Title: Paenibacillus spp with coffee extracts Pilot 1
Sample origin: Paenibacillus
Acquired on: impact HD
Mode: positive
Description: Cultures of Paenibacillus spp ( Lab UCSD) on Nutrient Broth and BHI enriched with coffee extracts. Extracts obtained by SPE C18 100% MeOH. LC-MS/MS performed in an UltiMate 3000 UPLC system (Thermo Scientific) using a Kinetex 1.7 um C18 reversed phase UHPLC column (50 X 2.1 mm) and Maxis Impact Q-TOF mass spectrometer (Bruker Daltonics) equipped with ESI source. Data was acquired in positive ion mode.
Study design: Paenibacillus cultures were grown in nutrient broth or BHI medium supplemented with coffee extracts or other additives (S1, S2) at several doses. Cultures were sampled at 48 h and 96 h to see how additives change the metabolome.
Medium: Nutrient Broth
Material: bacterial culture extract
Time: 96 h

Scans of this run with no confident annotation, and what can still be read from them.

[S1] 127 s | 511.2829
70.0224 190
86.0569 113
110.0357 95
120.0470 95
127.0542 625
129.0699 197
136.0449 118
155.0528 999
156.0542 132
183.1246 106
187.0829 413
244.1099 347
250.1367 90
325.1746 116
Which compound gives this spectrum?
Low-mass fragments fit 127.0542 C10H7+. No formula scored well. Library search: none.

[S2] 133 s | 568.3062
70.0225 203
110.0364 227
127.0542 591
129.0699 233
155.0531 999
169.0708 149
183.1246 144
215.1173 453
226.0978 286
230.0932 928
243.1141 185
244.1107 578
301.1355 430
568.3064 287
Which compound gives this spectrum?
Low-mass fragments fit 127.0542 C10H7+. No formula scored well. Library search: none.

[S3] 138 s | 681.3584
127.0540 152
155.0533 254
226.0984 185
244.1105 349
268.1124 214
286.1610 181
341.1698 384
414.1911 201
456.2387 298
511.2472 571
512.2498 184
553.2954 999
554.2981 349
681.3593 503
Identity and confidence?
Low-mass fragments fit 127.0540 C10H7+. No formula scored well. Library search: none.

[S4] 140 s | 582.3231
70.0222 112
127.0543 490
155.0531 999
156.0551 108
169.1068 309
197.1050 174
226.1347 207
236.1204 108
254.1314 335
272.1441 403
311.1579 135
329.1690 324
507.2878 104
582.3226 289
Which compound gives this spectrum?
Mass differences fit C2H5NO2 to 507.2878. Low-mass fragments fit 127.0543 C10H7+. No formula scored well. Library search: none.

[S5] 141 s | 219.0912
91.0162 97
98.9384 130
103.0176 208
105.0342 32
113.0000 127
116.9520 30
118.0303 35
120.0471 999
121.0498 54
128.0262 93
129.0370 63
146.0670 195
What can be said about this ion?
Candidate ion formulas, none certain: C7H15N4O2S+, score 0.08. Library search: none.

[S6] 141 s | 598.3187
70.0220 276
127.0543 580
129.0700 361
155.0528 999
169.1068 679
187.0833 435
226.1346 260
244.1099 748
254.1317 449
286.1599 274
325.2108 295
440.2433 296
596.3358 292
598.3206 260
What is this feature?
Low-mass fragments fit 127.0543 C10H7+. No formula scored well. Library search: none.

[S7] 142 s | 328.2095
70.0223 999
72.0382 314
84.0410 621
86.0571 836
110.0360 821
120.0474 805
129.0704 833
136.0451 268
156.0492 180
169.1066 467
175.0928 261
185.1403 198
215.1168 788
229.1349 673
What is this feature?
No formula scored well. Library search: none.

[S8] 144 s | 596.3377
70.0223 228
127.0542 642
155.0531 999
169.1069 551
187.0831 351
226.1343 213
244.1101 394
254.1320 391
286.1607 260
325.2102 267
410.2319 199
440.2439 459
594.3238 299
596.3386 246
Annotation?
Low-mass fragments fit 127.0542 C10H7+. No formula scored well. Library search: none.

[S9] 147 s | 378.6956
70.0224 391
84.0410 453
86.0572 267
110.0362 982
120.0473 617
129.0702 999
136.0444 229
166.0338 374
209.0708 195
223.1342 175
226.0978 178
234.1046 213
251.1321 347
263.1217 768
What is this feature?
No formula scored well. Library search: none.

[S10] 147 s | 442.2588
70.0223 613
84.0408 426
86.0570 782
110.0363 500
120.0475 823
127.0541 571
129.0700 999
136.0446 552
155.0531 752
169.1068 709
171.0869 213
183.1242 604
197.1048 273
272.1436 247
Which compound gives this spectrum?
Low-mass fragments fit 171.0869 C6H11N4O2+, 127.0541 C10H7+. No formula scored well. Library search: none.

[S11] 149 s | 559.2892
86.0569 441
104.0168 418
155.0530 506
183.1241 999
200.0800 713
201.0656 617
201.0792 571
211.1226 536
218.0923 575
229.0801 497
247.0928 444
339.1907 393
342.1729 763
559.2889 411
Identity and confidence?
No formula scored well. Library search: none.

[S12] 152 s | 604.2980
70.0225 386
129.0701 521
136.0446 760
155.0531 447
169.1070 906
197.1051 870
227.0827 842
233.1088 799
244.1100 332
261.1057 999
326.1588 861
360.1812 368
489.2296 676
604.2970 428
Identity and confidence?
No formula scored well. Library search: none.

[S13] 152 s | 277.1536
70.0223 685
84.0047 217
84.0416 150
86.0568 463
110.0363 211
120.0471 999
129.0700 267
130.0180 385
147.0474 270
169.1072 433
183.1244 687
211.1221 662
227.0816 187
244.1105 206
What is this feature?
No formula scored well. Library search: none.

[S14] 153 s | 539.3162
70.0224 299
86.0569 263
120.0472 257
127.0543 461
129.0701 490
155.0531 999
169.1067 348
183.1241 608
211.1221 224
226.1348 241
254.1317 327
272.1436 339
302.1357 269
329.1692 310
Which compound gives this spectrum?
Low-mass fragments fit 127.0543 C10H7+. No formula scored well. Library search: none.

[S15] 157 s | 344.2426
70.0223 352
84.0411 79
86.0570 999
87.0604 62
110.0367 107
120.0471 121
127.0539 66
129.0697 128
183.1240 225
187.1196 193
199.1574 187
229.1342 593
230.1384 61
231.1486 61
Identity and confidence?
Low-mass fragments fit 127.0539 C10H7+. No formula scored well. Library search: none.

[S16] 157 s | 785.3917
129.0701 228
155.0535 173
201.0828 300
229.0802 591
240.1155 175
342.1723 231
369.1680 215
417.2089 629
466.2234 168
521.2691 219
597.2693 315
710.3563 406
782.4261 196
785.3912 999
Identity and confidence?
Mass differences fit C2H5NO2 to 710.3563. No formula scored well. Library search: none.

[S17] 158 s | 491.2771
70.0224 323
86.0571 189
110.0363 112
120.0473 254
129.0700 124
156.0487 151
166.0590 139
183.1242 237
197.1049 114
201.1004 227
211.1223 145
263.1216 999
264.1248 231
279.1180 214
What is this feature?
No formula scored well. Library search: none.

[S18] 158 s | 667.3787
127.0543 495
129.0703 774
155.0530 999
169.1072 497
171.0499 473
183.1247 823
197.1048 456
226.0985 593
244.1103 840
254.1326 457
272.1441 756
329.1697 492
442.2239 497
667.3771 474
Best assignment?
Low-mass fragments fit 127.0543 C10H7+. No formula scored well. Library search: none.

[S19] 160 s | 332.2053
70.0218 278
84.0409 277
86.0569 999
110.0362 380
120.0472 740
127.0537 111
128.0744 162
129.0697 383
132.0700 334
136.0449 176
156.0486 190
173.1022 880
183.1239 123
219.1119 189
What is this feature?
Low-mass fragments fit 127.0537 C10H7+. No formula scored well. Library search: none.

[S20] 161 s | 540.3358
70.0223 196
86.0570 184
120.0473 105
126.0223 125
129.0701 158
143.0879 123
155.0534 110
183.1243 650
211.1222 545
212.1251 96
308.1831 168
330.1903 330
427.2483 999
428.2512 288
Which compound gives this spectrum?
No formula scored well. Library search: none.

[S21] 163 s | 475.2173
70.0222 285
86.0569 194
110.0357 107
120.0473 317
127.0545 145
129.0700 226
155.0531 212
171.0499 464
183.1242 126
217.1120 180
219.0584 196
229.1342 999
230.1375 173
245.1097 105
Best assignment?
Low-mass fragments fit 127.0545 C10H7+. No formula scored well. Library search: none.

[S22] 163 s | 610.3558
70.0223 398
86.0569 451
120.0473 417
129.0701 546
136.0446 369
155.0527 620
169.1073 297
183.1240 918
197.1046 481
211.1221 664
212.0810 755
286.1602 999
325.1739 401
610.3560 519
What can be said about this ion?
No formula scored well. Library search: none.

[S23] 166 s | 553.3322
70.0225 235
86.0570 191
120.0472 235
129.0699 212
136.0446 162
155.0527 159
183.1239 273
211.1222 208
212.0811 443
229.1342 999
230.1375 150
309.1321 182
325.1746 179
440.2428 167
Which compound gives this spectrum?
No formula scored well. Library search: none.

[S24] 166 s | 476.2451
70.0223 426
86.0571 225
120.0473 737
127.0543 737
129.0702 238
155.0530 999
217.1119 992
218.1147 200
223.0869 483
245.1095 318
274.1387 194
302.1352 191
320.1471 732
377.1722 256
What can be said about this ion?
Low-mass fragments fit 127.0543 C10H7+. No formula scored well. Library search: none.

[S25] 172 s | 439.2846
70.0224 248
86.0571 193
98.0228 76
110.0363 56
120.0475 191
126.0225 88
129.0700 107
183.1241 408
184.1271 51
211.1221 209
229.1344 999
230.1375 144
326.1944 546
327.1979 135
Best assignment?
Low-mass fragments fit 98.0228 C4H4NO2+. No formula scored well. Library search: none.

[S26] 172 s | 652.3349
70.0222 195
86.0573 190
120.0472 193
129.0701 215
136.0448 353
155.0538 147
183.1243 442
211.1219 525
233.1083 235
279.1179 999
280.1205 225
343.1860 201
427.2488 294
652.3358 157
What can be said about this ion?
No formula scored well. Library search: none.

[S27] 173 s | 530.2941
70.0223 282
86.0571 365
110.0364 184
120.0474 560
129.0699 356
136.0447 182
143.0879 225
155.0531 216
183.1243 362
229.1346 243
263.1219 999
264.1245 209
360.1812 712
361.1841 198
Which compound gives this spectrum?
No formula scored well. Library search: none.

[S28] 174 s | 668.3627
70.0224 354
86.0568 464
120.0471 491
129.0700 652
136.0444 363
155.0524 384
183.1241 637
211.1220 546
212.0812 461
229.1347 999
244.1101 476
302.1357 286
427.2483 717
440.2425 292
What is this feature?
No formula scored well. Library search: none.

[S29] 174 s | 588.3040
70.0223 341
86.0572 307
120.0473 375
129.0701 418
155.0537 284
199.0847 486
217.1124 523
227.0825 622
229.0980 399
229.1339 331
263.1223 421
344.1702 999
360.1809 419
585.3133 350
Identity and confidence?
No formula scored well. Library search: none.
